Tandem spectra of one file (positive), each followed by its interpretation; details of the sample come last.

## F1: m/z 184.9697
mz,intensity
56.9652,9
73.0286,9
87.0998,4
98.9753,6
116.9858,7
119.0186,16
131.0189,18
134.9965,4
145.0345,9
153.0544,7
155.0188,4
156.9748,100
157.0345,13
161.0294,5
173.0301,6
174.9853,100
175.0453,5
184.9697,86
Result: Reads as inorganic or metal-containing ion. Eluted at 0.4 min.

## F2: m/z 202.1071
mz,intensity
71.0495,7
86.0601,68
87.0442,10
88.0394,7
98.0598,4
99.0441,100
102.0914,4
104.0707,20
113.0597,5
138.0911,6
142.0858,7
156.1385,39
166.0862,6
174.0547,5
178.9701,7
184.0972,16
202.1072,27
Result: [M+H]+ of C9H15NO4, probably 4-(4-oxopentanoylamino)butanoic acid, CC(=O)CCC(=O)NCCCC(=O)O. Eluted at 0.6 min.
Chance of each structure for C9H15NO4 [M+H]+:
- 4-(4-oxopentanoylamino)butanoic acid, CC(=O)CCC(=O)NCCCC(=O)O (0.77)
- none of these (0.23)
Annotated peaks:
- 202.1072 precursor
- 184.0972 C9H14NO3+ (H2O lost)
- 166.0862 C9H12NO2+ (2 H2O lost)
- 142.0858 C7H12NO2+ (C2H4O2 lost)
- 138.0911 C8H12NO+ (CH2O2 + H2O lost)
- 113.0597 C6H9O2+ (C3H7NO2 lost)
- 104.0707 C4H10NO2+ (C5H6O2 lost)
- 102.0914 C5H12NO+ (C4H4O3 lost)
- 99.0441 C5H7O2+ (C4H9NO2 lost)
- 98.0598 C5H8NO+ (C4H8O3 lost)
- 88.0394 C3H6NO2+ (C6H10O2 lost)
- 87.0442 C4H7O2+ (C5H9NO2 lost)
- 86.0601 C4H8NO+ (C5H8O3 lost)
- 71.0495 C4H7O+ (C5H9NO3 lost)

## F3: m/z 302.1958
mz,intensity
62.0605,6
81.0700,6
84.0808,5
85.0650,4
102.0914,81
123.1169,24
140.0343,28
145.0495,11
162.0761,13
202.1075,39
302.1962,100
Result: [M+H]+ of C15H27NO5; a weak lead is CC1(C)CC(OC(=O)CCC(=O)O)CC(C)(C)N1CCO or something close to it. Eluted at 0.5 min.
Chance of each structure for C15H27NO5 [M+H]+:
- CC1(C)CC(O)CC(C)(C)N1CCOC(=O)CCC(=O)O (0.30)
- CC1(C)CC(OC(=O)CCC(=O)O)CC(C)(C)N1CCO (0.30)
- none of these (0.40)
Annotated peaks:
- 302.1962 precursor
- 202.1075 C9H16NO4+ (C6H12O lost)
- 162.0761 C6H12NO4+ (C9H16O lost)
- 145.0495 C6H9O4+ (C9H19NO lost)
- 140.0343 C6H6NO3+ (C9H22O2 lost)
- 123.1169 C9H15+ (C6H13NO5 lost)
- 102.0914 C5H12NO+
- 85.0650 C5H9O+
- 84.0808 C5H10N+
- 81.0700 C6H9+
- 62.0605 C2H8NO+

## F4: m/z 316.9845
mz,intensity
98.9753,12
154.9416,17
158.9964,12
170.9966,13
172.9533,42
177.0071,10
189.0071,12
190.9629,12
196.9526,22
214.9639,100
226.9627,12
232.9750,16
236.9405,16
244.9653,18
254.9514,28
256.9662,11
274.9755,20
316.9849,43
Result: Reads as inorganic or metal-containing ion. Eluted at 0.4 min.

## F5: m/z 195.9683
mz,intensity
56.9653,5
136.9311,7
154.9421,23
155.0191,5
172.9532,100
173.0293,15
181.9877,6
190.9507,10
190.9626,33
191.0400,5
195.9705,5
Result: Reads as inorganic or metal-containing ion. Eluted at 0.4 min.

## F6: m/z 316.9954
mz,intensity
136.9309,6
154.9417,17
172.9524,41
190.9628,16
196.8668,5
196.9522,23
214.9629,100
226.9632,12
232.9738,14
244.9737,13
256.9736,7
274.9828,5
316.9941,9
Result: Reads as inorganic or metal-containing ion. Eluted at 0.3 min.

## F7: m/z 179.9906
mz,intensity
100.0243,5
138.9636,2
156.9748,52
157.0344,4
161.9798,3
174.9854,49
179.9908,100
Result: Reads as inorganic or metal-containing ion. Eluted at 0.3 min.

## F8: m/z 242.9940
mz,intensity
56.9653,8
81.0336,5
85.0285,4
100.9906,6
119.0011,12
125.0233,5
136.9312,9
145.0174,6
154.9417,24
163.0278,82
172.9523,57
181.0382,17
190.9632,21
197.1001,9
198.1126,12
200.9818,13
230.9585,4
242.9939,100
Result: Likely calcium adduct ion: CaC5H12O6Cl+. Eluted at 0.4 min.

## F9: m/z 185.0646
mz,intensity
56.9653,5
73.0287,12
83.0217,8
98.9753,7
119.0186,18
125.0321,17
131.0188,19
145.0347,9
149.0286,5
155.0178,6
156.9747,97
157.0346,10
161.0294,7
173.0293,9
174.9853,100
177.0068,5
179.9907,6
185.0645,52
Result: The ion is C4H10N4NaO3+. A better scan would help confirm this. Eluted at 0.3 min.

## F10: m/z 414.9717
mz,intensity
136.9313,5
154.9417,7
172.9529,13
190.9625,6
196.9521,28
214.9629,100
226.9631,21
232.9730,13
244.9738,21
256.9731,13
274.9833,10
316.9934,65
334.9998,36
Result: Reads as inorganic or metal-containing ion. Eluted at 0.3 min.

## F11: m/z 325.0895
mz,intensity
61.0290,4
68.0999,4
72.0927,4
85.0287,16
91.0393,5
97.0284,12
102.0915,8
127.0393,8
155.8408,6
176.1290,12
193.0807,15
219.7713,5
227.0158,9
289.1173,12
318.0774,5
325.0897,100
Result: Ion formula probably C13H18NaO8+. Another ion of the same compound would help confirm this. Eluted at 0.5 min.

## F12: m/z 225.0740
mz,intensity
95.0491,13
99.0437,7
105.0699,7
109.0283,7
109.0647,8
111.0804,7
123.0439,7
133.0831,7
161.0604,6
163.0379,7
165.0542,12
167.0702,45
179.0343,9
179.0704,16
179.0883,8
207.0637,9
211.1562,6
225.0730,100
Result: Precursor loses H2O to 207.0637, C2H4O2 to 165.0542. Low-mass fragments fit 123.0439 C7H7O2+, 111.0804 C7H11O+, 109.0647 C7H9O+, 109.0283 C6H5O2+, 105.0699 C8H9+, 95.0491 C6H7O+. No formula scored well. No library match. Eluted at 0.5 min.

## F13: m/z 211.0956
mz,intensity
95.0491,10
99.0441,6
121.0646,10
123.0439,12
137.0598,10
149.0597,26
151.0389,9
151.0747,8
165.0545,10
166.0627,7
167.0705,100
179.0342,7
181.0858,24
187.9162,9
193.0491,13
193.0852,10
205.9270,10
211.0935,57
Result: Precursor loses CH2O to 181.0858. Ranked ion formulas (unconfirmed): C11H15O4+ (score 0.82, explains 78%). Top candidate: [M+H]+ of C11H14O4. Assuming C11H15O4+: fragment formulas: 193.0852 C11H13O3+, 181.0858 C10H13O3+, 167.0705 C9H11O3+, 165.0545 C9H9O3+, 151.0747 C9H11O2+, 151.0389 C8H7O3+, 149.0597 C9H9O2+, 137.0598 C8H9O2+, 123.0439 C7H7O2+, 121.0646 C8H9O+, 99.0441 C5H7O2+, 95.0491 C6H7O+. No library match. Eluted at 0.6 min.

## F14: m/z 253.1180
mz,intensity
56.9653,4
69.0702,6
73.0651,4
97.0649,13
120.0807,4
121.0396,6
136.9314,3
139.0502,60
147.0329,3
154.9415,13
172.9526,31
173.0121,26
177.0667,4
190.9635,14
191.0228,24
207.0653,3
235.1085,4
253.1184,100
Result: C12H17N2O4+; most likely C12H16N2O4 as [M+H]+. No structure assigned. Eluted at 0.5 min.

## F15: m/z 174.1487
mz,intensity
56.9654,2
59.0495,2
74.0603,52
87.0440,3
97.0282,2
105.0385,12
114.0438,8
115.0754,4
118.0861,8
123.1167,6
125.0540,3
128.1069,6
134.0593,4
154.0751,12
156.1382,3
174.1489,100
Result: [M+H]+ of C9H19NO2; best candidate, uncertain: CC1(C)CC(O)CC(C)(C)N1O. Eluted at 0.6 min.
Chance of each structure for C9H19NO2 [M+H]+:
- CC1(C)CC(O)CC(C)(C)N1O (0.65)
- (1-hydroxy-2,2,5,5-tetramethylpyrrolidin-3-yl)methanol, CC1(C)CC(CO)C(C)(C)N1O (0.06)
- none of these (0.29)
Annotated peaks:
- 174.1489 precursor
- 156.1382 C9H18NO+ (H2O lost)
- 128.1069 C7H14NO+ (C2H6O lost)
- 118.0861 C5H12NO2+ (C4H8 lost)
- 115.0754 C6H11O2+ (C3H9N lost)
- 87.0440 C4H7O2+ (C5H13N lost)
- 74.0603 C3H8NO+ (C6H12O lost)
- 59.0495 C3H7O+ (C6H13NO lost)

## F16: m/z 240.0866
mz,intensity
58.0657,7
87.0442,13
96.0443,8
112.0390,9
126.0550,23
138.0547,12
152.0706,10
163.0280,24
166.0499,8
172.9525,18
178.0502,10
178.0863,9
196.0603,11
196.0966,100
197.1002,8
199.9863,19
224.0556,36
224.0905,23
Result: Ion formula probably C11H14NO5+. Eluted at 0.4 min.
Annotated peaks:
- 224.0556 C10H10NO5+ (CH4 lost)
- 196.0966 C10H14NO3+ (CO2 lost)
- 196.0603 C9H10NO4+ (C2H4O lost)
- 178.0863 C10H12NO2+ (CH2O3 lost)
- 178.0502 C9H8NO3+ (C2H6O2 lost)
- 166.0499 C8H8NO3+ (C3H6O2 lost)
- 152.0706 C8H10NO2+ (C3H4O3 lost)
- 138.0547 C7H8NO2+ (C4H6O3 lost)
- 126.0550 C6H8NO2+ (C5H6O3 lost)
- 112.0390 C5H6NO2+ (C6H8O3 lost)
- 96.0443 C5H6NO+ (C6H8O4 lost)
- 87.0442 C4H7O2+ (C7H7NO3 lost)
- 58.0657 C3H8N+ (C8H6O5 lost)

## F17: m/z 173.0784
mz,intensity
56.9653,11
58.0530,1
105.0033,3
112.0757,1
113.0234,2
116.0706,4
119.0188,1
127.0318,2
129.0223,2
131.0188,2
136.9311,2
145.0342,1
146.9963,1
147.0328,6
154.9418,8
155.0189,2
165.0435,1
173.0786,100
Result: Low-mass fragments fit 116.0706 C5H10NO2+, 113.0234 C5H5O3+. No formula scored well. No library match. Eluted at 0.4 min.

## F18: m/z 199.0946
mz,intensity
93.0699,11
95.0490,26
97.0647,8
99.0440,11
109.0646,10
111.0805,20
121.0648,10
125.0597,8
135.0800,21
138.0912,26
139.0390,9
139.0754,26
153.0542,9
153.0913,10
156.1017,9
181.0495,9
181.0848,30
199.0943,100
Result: Ion formula probably C8H16NaO4+. Another ion of the same compound would help confirm this. Eluted at 0.5 min.

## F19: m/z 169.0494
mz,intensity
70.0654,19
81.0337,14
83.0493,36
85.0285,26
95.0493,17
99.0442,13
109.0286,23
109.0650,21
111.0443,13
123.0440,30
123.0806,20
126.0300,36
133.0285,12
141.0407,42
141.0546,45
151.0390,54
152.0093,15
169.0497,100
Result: Precursor loses H2O to 151.0390, CO to 141.0546, CH2O2 to 123.0440, C3H2O3 to 83.0493. Low-mass fragments fit 141.0546 C7H9O3+, 123.0440 C7H7O2+, 111.0443 C6H7O2+, 109.0650 C7H9O+, 109.0286 C6H5O2+, 99.0442 C5H7O2+, 95.0493 C6H7O+, 85.0285 C4H5O2+, 83.0493 C5H7O+, 81.0337 C5H5O+. No formula scored well. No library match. Eluted at 0.5 min.

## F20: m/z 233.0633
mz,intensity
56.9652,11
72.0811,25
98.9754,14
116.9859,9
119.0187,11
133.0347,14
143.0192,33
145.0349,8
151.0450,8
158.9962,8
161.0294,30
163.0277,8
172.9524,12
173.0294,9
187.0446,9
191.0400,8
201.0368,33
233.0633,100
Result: Precursor loses CH4O to 201.0368. No formula scored well. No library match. Eluted at 0.3 min.

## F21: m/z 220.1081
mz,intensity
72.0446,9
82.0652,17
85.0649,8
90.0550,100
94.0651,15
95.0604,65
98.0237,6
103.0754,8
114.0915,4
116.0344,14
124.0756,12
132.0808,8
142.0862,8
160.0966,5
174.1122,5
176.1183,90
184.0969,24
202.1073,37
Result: C11H14N3O2+; most likely C11H13N3O2 as [M+H]+. No structure assigned. Eluted at 0.5 min.
Annotated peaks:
- 176.1183 C10H14N3+ (CO2 lost)
- 142.0862 C7H12NO2+ (C4H2N2 lost)
- 132.0808 C9H10N+ (C2H4N2O2 lost)
- 124.0756 C7H10NO+ (C4H4N2O lost)
- 103.0754 C5H11O2+ (C6H3N3 lost)
- 98.0237 C4H4NO2+ (C7H10N2 lost)
- 95.0604 C5H7N2+ (C6H7NO2 lost)
- 94.0651 C6H8N+ (C5H6N2O2 lost)
- 90.0550 C3H8NO2+ (C8H6N2 lost)
- 85.0649 C5H9O+ (C6H5N3O lost)
- 82.0652 C5H8N+ (C6H6N2O2 lost)
- 72.0446 C3H6NO+ (C8H8N2O lost)

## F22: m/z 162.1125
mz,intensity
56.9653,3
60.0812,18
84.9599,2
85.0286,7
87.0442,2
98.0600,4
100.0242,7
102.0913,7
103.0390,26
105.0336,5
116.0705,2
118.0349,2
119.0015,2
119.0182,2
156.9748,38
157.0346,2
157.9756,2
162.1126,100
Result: The ion is C7H16NO3+. Eluted at 0.4 min.
Annotated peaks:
- 162.1126 precursor
- 116.0705 C5H10NO2+ (C2H6O lost)
- 103.0390 C4H7O3+ (C3H9N lost)
- 102.0913 C5H12NO+ (C2H4O2 lost)
- 98.0600 C5H8NO+ (C2H8O2 lost)
- 87.0442 C4H7O2+ (C3H9NO lost)
- 85.0286 C4H5O2+ (C3H11NO lost)
- 60.0812 C3H10N+ (C4H6O3 lost)

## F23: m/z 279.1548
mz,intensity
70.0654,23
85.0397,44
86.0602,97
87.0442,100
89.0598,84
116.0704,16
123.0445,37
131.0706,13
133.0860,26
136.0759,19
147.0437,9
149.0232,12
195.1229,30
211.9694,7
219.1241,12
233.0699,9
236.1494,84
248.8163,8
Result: Ion formula probably C11H23N2O6+. Eluted at 0.5 min.
Annotated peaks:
- 236.1494 C10H22NO5+ (HNCO lost)
- 195.1229 C8H19O5+ (C3H4N2O lost)
- 149.0232 C8H5O3+ (C3H18N2O3 lost)
- 147.0437 C9H7O2+ (C2H16N2O4 lost)
- 136.0759 C8H10NO+ (C3H13NO5 lost)
- 133.0860 C6H13O3+ (C5H10N2O3 lost)
- 131.0706 C6H11O3+ (C5H12N2O3 lost)
- 123.0445 C7H7O2+ (C4H16N2O4 lost)
- 116.0704 C5H10NO2+ (C6H13NO4 lost)
- 89.0598 C4H9O2+ (C7H14N2O4 lost)
- 87.0442 C4H7O2+ (C7H16N2O4 lost)
- 86.0602 C4H8NO+ (C7H15NO5 lost)
- 85.0397 C3H5N2O+ (C8H18O5 lost)
- 70.0654 C4H8N+

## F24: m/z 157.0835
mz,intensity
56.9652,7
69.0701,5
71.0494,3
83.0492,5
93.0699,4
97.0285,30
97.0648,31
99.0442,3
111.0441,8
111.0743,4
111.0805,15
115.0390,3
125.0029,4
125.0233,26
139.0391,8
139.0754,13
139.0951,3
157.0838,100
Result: Ion formula probably C6H14NaO3+. This spectrum alone may not be enough to confirm it. Eluted at 0.5 min.

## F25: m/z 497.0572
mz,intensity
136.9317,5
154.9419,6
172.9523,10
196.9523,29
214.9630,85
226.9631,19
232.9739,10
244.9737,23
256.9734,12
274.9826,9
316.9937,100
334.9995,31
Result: Reads as inorganic or metal-containing ion. Eluted at 0.3 min.

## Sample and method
Species: Homo sapiens
Instrument: Q Exactive
Run details: extract: ethanol-water (1:1); treatment: bacteriophage therapy with antibiotics; method: C18 reverse phase, positive ESI, Q Exactive; clinical group: Staphylococcus aureus device infection; material: skin swab; time: day 6
Dataset: Bacteriophage
Keywords: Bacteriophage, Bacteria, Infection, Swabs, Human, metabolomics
